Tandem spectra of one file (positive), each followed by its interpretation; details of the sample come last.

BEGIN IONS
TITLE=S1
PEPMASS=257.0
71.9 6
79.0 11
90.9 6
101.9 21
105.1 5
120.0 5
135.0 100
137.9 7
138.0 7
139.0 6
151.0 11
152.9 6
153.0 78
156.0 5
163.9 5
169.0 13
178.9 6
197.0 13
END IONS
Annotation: Likely inorganic or metal-containing ion. A better scan would help confirm this. Elutes at 2.2 min.

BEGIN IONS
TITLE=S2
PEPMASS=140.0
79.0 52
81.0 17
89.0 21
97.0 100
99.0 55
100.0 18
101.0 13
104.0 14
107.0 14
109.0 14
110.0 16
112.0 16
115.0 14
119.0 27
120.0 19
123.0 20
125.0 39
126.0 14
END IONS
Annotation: Tentative composition C2H7NO4P+. Elutes at 1.8 min.

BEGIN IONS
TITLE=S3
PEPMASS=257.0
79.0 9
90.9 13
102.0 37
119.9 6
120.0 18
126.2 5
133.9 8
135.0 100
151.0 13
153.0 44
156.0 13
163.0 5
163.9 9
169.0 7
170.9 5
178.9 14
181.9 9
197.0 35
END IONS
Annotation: Likely inorganic or metal-containing ion. Elutes at 2.6 min.

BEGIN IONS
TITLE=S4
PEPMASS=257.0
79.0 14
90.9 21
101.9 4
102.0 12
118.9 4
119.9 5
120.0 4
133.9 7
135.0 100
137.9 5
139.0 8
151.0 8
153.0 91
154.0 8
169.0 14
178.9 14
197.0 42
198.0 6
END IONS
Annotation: Likely inorganic or metal-containing ion. A better scan would help confirm this. Elutes at 2.0 min.

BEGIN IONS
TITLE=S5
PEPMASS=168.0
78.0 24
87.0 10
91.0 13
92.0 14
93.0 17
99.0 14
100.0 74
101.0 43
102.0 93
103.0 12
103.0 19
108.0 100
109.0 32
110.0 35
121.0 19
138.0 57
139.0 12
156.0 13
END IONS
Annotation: Reads as magnesium adduct ion (MgC5H8N2OS+). Elutes at 2.3 min.

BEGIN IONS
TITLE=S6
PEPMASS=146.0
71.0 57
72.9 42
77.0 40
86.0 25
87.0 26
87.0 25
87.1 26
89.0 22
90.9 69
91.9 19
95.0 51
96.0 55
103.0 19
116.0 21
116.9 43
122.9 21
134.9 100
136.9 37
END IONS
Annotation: Likely inorganic or metal-containing ion. A better scan would help confirm this. Elutes at 2.0 min.

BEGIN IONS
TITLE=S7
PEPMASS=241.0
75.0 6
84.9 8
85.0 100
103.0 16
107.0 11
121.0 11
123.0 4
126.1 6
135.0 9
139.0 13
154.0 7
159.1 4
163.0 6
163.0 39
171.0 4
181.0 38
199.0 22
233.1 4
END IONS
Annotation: Likely inorganic or metal-containing ion. Elutes at 1.9 min.

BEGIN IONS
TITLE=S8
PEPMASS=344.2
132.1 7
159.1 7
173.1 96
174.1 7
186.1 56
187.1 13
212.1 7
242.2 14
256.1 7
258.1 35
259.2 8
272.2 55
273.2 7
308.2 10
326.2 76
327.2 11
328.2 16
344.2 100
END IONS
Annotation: C21H30NO3+; most likely C21H29NO3 as [M+H]+. No structure assigned. Elutes at 2.8 min.

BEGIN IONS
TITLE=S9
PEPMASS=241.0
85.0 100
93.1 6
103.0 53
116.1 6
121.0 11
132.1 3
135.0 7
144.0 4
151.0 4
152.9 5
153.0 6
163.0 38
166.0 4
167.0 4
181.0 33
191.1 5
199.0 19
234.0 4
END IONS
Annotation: Likely inorganic or metal-containing ion. Elutes at 2.9 min.

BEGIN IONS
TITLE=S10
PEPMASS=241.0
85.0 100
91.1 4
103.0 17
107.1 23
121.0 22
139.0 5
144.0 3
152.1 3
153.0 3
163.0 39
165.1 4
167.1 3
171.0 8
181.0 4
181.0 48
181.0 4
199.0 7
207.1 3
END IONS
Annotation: Likely inorganic or metal-containing ion. Elutes at 1.9 min.

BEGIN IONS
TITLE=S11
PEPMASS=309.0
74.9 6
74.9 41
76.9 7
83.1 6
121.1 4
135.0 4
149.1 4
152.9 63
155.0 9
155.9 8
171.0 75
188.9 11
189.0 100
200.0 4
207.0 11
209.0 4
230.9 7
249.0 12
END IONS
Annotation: Likely inorganic or metal-containing ion. Elutes at 2.7 min.

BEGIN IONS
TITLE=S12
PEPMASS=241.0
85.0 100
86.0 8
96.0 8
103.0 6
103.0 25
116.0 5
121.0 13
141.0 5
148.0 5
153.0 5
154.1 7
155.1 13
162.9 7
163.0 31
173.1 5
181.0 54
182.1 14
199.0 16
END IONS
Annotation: Likely inorganic or metal-containing ion. A better scan would help confirm this. Elutes at 2.1 min.

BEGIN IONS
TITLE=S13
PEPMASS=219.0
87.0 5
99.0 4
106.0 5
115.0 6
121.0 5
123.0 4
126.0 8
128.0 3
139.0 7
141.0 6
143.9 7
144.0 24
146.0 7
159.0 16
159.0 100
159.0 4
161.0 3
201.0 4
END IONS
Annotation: Likely inorganic or metal-containing ion. A better scan would help confirm this. Elutes at 2.2 min.

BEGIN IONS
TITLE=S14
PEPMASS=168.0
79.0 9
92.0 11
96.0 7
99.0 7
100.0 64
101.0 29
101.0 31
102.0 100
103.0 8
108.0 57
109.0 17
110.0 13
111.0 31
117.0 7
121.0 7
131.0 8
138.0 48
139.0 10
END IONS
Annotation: Reads as magnesium adduct ion (MgC5H8N2OS+). Elutes at 2.2 min.

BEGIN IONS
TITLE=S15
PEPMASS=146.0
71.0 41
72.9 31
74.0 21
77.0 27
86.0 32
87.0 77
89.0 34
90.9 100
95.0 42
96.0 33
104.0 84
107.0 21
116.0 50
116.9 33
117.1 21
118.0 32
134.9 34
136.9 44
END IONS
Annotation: Likely inorganic or metal-containing ion. A better scan would help confirm this. Elutes at 2.6 min.

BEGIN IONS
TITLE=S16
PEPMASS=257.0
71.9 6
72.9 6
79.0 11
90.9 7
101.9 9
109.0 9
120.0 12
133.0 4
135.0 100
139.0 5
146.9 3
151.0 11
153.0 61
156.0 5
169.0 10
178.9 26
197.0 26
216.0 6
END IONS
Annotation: Likely inorganic or metal-containing ion. Elutes at 2.3 min.

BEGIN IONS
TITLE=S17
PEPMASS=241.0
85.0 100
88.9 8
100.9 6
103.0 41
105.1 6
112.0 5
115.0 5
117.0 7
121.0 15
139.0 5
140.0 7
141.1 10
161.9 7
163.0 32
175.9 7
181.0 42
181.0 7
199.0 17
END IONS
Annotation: Likely inorganic or metal-containing ion. A better scan would help confirm this. Elutes at 2.5 min.

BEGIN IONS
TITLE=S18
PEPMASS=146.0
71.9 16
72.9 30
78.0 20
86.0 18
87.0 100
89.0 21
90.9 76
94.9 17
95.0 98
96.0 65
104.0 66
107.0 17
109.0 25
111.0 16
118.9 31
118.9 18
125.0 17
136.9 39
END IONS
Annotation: Likely inorganic or metal-containing ion. A better scan would help confirm this. Elutes at 2.1 min.

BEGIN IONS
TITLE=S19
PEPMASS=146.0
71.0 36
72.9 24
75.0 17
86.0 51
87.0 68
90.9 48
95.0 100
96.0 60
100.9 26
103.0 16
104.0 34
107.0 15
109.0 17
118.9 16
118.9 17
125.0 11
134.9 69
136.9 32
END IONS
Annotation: Likely inorganic or metal-containing ion. A better scan would help confirm this. Elutes at 2.5 min.

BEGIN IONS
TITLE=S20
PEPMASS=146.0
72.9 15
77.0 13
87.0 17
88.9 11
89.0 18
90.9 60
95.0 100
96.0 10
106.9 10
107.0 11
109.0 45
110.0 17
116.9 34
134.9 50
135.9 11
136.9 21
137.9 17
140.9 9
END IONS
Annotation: Likely inorganic or metal-containing ion. A better scan would help confirm this. Elutes at 2.3 min.

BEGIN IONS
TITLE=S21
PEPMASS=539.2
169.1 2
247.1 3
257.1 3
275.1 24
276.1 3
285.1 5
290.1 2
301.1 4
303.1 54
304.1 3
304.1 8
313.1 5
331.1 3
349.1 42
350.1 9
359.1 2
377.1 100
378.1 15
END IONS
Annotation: [2M+Na]+ of C15H14O4; best candidate, uncertain: Beijinchrome D, CC(=O)c1c(O)cc2cccc3c2c1CC(C)(O)O3. Another ion of the same compound would help confirm this. Elutes at 2.7 min.

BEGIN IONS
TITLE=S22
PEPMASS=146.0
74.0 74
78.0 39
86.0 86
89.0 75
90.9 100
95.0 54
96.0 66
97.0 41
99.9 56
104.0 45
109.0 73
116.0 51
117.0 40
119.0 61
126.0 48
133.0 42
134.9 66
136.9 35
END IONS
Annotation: Likely inorganic or metal-containing ion. A better scan would help confirm this. Elutes at 2.8 min.

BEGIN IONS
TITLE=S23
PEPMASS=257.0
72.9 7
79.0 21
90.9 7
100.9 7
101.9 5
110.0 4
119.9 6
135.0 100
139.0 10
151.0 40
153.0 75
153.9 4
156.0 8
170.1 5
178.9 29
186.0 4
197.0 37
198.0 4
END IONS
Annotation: Likely inorganic or metal-containing ion. Elutes at 2.0 min.

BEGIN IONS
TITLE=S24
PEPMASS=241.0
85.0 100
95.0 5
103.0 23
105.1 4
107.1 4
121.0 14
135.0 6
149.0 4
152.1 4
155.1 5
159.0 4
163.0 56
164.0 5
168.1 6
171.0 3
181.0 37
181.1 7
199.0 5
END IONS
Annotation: Likely inorganic or metal-containing ion. Elutes at 2.2 min.

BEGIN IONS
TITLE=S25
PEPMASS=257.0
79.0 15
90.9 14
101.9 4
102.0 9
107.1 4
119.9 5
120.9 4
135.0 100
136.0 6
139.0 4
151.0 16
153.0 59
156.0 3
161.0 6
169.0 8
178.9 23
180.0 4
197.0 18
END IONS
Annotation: Likely inorganic or metal-containing ion. Elutes at 2.0 min.

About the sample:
Instrument: Maxis II HD Bruker q-TOF
Run type: standard
Project: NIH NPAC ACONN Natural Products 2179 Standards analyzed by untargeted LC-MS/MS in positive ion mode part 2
